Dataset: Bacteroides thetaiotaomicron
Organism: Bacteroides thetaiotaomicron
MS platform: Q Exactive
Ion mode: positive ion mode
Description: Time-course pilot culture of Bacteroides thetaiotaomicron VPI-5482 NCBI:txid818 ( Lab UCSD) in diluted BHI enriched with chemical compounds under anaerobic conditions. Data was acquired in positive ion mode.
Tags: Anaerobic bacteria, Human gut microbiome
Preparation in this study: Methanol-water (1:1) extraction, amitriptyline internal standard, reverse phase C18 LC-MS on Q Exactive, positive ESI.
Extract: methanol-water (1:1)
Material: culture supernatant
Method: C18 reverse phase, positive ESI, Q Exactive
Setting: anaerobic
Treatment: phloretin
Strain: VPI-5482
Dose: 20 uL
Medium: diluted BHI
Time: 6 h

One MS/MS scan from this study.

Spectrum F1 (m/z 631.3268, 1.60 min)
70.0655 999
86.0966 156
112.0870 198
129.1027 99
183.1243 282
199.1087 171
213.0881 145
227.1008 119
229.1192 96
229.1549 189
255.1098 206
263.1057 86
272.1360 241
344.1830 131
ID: Likely formula C26H46N8O8S ([M+H]+, ion C26H47N8O8S+). A better scan would help confirm this. Confidence 0.83.
Assigned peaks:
272.1360 C10H18N5O4+
229.1549 C11H21N2O3+
183.1243 C8H15N4O+
129.1027 C6H13N2O+
112.0870 C5H10N3+
86.0966 C5H12N+
70.0655 C4H8N+
